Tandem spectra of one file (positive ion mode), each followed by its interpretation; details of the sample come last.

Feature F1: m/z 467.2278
(145.101,100) (C11H13+),
(201.162,48) (C15H21+),
(105.018,46) (C3H5O4+),
(119.084,42) (C9H11+),
(127.038,31) (C6H7O3+),
(157.096,22),
(159.118,22),
(409.207,22),
(425.192,22),
(167.071,20) (C9H11O3+),
(85.026,19),
(249.065,18),
(134.060,17),
(181.098,17),
(109.026,16),
(97.031,16),
(199.145,16),
(133.101,14) (C10H13+)
Interpretation: Ion formula probably C24H35O9+. Retention 2.5 min.

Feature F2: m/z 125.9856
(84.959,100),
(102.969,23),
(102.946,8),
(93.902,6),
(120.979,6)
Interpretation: Reads as calcium adduct ion (CaC3H4NO2+). Retention 2.3 min.

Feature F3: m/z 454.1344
(206.080,100) (C11H12NO3+),
(191.059,28),
(207.082,18),
(451.111,6),
(162.058,6),
(187.036,5),
(132.080,4) (C9H10N+),
(163.060,4) (C6H11O5+),
(201.115,4),
(391.076,4),
(86.097,4),
(229.069,4),
(399.704,4),
(188.041,3),
(292.166,3),
(133.104,3),
(217.102,3),
(194.073,3)
Interpretation: Ion C20H24NO11+, likely [M+H]+ of C20H23NO11; structure open. A better scan would help confirm this. Retention 2.3 min.
Ranked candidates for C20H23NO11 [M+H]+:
  COc1cc(=O)n(C)c2c(OC3OC(COC(=O)CC(=O)O)C(O)C(O)C3O)cccc12 (in silico): 0.10
  none of these: 0.90

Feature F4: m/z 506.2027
(207.065,100) (C11H11O4+),
(506.205,15) (C25H32NO10+ precursor),
(121.065,15) (C8H9O+),
(175.038,12) (C10H7O3+),
(504.240,12),
(147.043,11) (C9H7O2+),
(191.075,9),
(208.069,9),
(148.042,7),
(325.131,7),
(297.064,7),
(119.087,6),
(173.104,6),
(408.059,6),
(489.201,6),
(203.063,6),
(383.099,6) (C17H19O10+),
(213.104,6)
Interpretation: Ion formula probably C25H32NO10+. Retention 2.2 min.

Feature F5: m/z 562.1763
(152.070,100) (C8H10NO2+),
(105.020,35),
(249.060,33) (C9H13O8+),
(145.051,26),
(240.098,23),
(562.177,22) (C23H32NO15+ precursor),
(134.057,17),
(85.028,14) (C4H5O2+),
(127.039,12) (C6H7O3+),
(472.155,9),
(153.072,9),
(159.029,9) (C6H7O5+),
(559.190,9),
(231.053,8),
(439.659,8),
(207.068,7),
(498.883,7),
(97.027,7) (C5H5O2+)
Interpretation: Ion C23H32NO15+, likely [M+H]+ of C23H31NO15; structure open. Retention 2.5 min.

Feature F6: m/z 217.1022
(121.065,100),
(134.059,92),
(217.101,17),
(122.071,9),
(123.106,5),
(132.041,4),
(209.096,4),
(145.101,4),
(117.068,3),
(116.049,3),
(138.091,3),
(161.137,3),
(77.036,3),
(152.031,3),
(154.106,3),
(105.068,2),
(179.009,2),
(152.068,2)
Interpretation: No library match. Tentative formulas, best first: C9H17N2O2S+ (57% of fragment height). Retention 2.5 min.

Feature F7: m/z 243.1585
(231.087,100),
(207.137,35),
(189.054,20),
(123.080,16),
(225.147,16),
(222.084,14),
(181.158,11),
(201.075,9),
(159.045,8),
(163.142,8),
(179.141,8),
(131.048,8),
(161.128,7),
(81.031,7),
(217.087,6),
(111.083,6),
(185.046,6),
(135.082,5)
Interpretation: Ion formula probably C13H23O4+. Much of the strong signal is not assigned to this ion. Retention 2.3 min.

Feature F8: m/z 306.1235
(306.123,100) (C18H16N3O2+ precursor),
(249.102,34) (C16H13N2O+ loss of C2H3NO),
(130.065,17) (C9H8N+),
(222.091,5) (C15H12NO+ loss of C3H4N2O),
(250.104,5),
(177.066,4) (C9H9N2O2+),
(248.095,3),
(264.078,2) (C15H10N3O2+ loss of C3H6),
(131.069,2),
(221.060,2) (C15H9O2+ loss of C3H7N3),
(148.038,2) (C8H6NO2+),
(223.095,2),
(233.089,1),
(198.078,1),
(249.069,1),
(259.092,1),
(275.080,1),
(221.104,1)
Interpretation: Ion C18H16N3O2+, likely [M+H]+ of C18H15N3O2; structure open. Retention 2.5 min.

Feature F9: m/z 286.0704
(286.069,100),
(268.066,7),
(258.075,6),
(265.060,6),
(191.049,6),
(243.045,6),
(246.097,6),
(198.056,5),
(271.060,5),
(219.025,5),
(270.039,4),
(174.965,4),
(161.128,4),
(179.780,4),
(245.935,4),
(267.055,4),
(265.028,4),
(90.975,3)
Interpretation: Ion formula probably C15H12NO5+. A better scan would help confirm this. Retention 2.3 min.

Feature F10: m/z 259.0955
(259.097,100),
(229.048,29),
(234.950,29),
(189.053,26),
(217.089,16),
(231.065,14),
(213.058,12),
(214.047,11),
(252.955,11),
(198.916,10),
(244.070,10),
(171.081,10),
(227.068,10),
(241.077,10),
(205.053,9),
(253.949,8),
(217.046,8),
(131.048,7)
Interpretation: Ion formula probably C15H15O4+. Retention 2.4 min.

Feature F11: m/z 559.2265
(559.226,100) (C28H35N2O10+ precursor),
(207.066,53) (C11H11O4+),
(160.076,26) (C10H10NO+),
(175.033,14) (C5H7N2O5+),
(176.075,11),
(213.084,11),
(222.077,8) (C11H12NO4+),
(351.095,7) (C19H15N2O5+),
(194.120,7),
(338.105,7) (C12H20NO10+),
(127.043,7),
(229.083,7),
(332.033,7),
(230.100,6) (C10H16NO5+),
(536.437,6),
(208.074,6) (C14H10NO+),
(152.104,6),
(156.050,6) (C3H10NO6+)
Interpretation: Ion C28H35N2O10+, likely [M+H]+ of C28H34N2O10; structure open. A better scan would help confirm this. Retention 2.4 min.
Ranked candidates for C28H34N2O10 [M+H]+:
  CNCCc1c[nH]c2ccc(OC3OC(COC(=O)C=Cc4cc(OC)c(O)c(OC)c4)C(O)C(O)C3O)cc12 (in silico): 0.12
  none of these: 0.88

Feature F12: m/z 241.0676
(241.067,100) (C9H14NaO6+ precursor),
(181.046,21) (C7H10NaO4+ loss of C2H4O2),
(159.063,4),
(201.163,2),
(181.008,1),
(77.037,1),
(137.009,1) (C3H5O6+),
(201.056,1),
(165.094,1),
(223.079,1),
(147.991,1),
(155.083,1),
(189.052,1),
(156.994,1),
(83.010,1) (C2H4NaO2+),
(183.045,1),
(213.056,1),
(230.116,1)
Interpretation: Tentatively triacetin, CC(=O)OCC(COC(C)=O)OC(C)=O (C9H14O6, [M+Na]+). Retention 2.4 min.
Ranked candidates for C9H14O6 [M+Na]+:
  triacetin, CC(=O)OCC(COC(C)=O)OC(C)=O: 0.56
  dimethyl 3-acetyloxypentanedioate, COC(=O)CC(CC(=O)OC)OC(C)=O: 0.03
  none of these: 0.41

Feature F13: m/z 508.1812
(508.181,100) (C24H30NO11+ precursor),
(242.116,57) (C15H16NO2+),
(188.071,34) (C11H10NO2+),
(260.128,32) (C15H18NO3+),
(243.120,15),
(200.071,11) (C12H10NO2+),
(207.063,10) (C11H11O4+),
(210.093,8),
(261.129,7),
(212.067,6),
(369.122,6),
(158.060,5) (C10H8NO+),
(175.041,5),
(211.100,4),
(212.107,4) (C14H14NO+),
(464.190,4) (C23H30NO9+ loss of CO2),
(189.074,4),
(130.064,3) (C9H8N+)
Interpretation: Ion C24H30NO11+, likely [M+H]+ of C24H29NO11; structure open. Likely class: Quinolines and derivatives. Retention 2.5 min.

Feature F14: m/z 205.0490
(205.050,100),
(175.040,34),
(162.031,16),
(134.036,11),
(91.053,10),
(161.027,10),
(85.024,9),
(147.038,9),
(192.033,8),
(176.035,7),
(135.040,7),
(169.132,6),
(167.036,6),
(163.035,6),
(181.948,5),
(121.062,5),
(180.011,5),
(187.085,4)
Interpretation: Ion formula probably C11H9O4+. Retention 2.4 min.

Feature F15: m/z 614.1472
(410.105,100),
(614.149,95) (C25H32N3O11S2+ precursor),
(205.049,94) (C11H9O4+),
(211.018,58),
(340.064,57),
(177.034,53),
(207.064,40) (C11H11O4+),
(411.107,38),
(175.036,33) (C6H11N2S2+),
(306.075,27),
(289.054,25),
(189.056,23),
(130.047,21),
(265.023,19),
(212.025,17),
(257.081,14),
(206.054,13),
(281.063,13)
Interpretation: Ion formula probably C25H32N3O11S2+. Retention 2.3 min.

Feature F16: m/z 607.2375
(607.234,100) (C28H40NaO13+ precursor),
(445.184,17),
(147.042,5),
(189.056,5),
(175.039,5) (C10H7O3+),
(444.179,4),
(299.119,4),
(349.144,4) (C13H26NaO9+),
(349.106,4),
(443.162,4) (C22H28NaO8+),
(444.154,4),
(207.065,4) (C11H11O4+),
(369.119,3) (C17H21O9+),
(219.173,3) (C15H23O+),
(508.451,3),
(514.623,3),
(499.529,3),
(118.079,3)
Interpretation: Ion formula probably C28H40NaO13+. A better scan would help confirm this. Retention 2.2 min.
Ranked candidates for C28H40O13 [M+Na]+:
  COc1cc(CC(CO)C(COC2OC(CO)C(O)C(O)C2O)Cc2cc(OC)c(O)c(OC)c2)cc(OC)c1O: 0.15
  COc1cc(CC(CO)C(CO)Cc2cc(OC)c(OC3OC(CO)C(O)C(O)C3O)c(OC)c2)cc(OC)c1O: 0.08
  COc1cc(CCCO)cc(OC)c1OC(CO)Cc1cc(OC)c(OC2OC(CO)C(O)C(O)C2O)c(OC)c1: 0.07
  none of these: 0.70

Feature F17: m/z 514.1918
(206.080,100) (C11H12NO3+),
(207.065,39) (C11H11O4+),
(368.134,24) (C17H22NO8+),
(191.057,12),
(208.065,11),
(130.051,11) (C5H8NO3+),
(369.133,10) (C21H21O6+),
(511.183,9),
(143.034,8) (C6H7O4+),
(512.164,7),
(147.042,6),
(351.110,6),
(374.126,5) (C12H24NO12+),
(242.083,5),
(351.138,4),
(323.145,4) (C17H23O6+),
(392.132,4),
(473.042,3)
Interpretation: Ion C23H32NO12+, likely [M+H]+ of C23H31NO12; structure open. A better scan would help confirm this. Retention 2.5 min.
Ranked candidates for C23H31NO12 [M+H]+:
  COc1cc(=O)n(C)c2c(OC3OC(COC4OC(C)C(O)C(O)C4O)C(O)C(O)C3O)cccc12 (in silico): 0.13
  none of these: 0.87

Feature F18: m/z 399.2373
(219.174,100) (C15H23O+),
(145.100,36) (C11H13+),
(201.163,33) (C15H21+),
(220.179,22),
(161.133,20) (C12H17+),
(191.178,18) (C14H23+),
(125.095,14) (C8H13O+),
(135.115,14),
(159.115,12),
(107.084,11) (C8H11+),
(95.049,9) (C6H7O+),
(123.115,9) (C9H15+),
(95.085,9) (C7H11+),
(177.129,9),
(133.099,9),
(175.149,9) (C13H19+),
(185.110,8),
(109.100,8) (C8H13+)
Interpretation: Ion C21H35O7+, likely [M+H]+ of C21H34O7; structure open. Retention 2.5 min.

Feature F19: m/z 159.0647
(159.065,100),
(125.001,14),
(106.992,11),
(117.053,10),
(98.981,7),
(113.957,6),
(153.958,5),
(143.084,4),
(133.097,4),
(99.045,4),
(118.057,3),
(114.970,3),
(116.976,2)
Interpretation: Ion formula probably C7H11O4+. A better scan would help confirm this. Retention 2.4 min.

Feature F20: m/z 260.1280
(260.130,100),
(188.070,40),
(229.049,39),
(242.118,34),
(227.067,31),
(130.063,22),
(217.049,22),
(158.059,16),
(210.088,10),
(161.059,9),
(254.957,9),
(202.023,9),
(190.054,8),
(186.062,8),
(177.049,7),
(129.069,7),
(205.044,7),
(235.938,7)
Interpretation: Ion C15H18NO3+, likely [M+H]+ of C15H17NO3; structure open. Retention 2.5 min.

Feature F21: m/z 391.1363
(229.086,100) (C14H13O3+),
(203.070,21) (C12H11O3+),
(148.055,18),
(280.084,12),
(381.367,12),
(162.065,11),
(297.120,11),
(229.061,11),
(316.054,11),
(309.082,10),
(278.056,10),
(290.189,10),
(349.141,10),
(371.120,10),
(133.089,9),
(230.092,9),
(232.963,9),
(162.029,9)
Interpretation: Ion formula probably C20H23O8+. A better scan would help confirm this. Retention 2.4 min.

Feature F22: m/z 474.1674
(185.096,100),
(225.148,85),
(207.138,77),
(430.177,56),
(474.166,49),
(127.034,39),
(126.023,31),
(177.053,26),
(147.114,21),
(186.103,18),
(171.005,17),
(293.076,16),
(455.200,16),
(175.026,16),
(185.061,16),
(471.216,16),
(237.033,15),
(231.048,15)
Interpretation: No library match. No formula scored well. Losses from the precursor: CO2 to 430.177. Retention 2.2 min.

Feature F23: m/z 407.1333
(245.079,100) (C14H13O4+),
(407.134,50) (C20H23O9+ precursor),
(227.068,48) (C14H11O3+),
(175.042,29),
(246.082,18),
(273.068,17),
(203.070,14) (C12H11O3+),
(247.086,12),
(217.090,11),
(389.152,11),
(245.021,10),
(229.087,10) (C14H13O3+),
(257.082,9) (C15H13O4+),
(307.095,9) (C19H15O4+),
(390.948,9),
(222.162,9),
(334.068,9),
(76.979,8)
Interpretation: Ion C20H23O9+, likely [M+H]+ of C20H22O9; structure open. Likely class: Coumarins and derivatives. Retention 2.4 min.
Ranked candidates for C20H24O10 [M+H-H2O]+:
  Praeroside II, CC1(C)Oc2ccc3ccc(=O)oc3c2C(O)C1OC1OC(CO)C(O)C(O)C1O: 0.09
  CC1(C)Oc2ccc3ccc(=O)oc3c2C(OC2OC(CO)C(O)C(O)C2O)C1O: 0.03
  none of these: 0.88

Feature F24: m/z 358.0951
(177.054,100) (C10H9O3+),
(237.079,63) (C9H17O5S+),
(181.033,61),
(219.072,41),
(178.058,23),
(340.117,23),
(201.161,21),
(343.118,19),
(231.977,17),
(177.028,17),
(220.076,17),
(286.075,14) (C12H16NO5S+ loss of C3H4O2),
(179.033,13) (C9H7O4+),
(205.088,13) (C9H17O3S+),
(197.093,12),
(312.878,12),
(271.922,11),
(315.879,11)
Interpretation: Ion C15H20NO7S+, likely [M+H]+ of C15H19NO7S; structure open. A better scan would help confirm this. Retention 2.5 min.

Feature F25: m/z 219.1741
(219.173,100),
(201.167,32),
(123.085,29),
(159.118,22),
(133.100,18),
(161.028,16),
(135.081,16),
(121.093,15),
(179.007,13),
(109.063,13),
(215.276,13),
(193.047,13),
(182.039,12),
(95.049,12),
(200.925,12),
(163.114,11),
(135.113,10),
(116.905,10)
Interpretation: Composition C15H23O+; not identified further. Retention 2.5 min.

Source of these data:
Source: Citrus sinensis
Mass spectrometer: maXis 4G
Preparation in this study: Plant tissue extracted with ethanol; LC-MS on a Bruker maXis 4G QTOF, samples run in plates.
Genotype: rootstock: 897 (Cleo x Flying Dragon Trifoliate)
Material: Roots
Health: Non-Survivor
Hlb disease rating: 3
Strain: Ruby Red
Dataset: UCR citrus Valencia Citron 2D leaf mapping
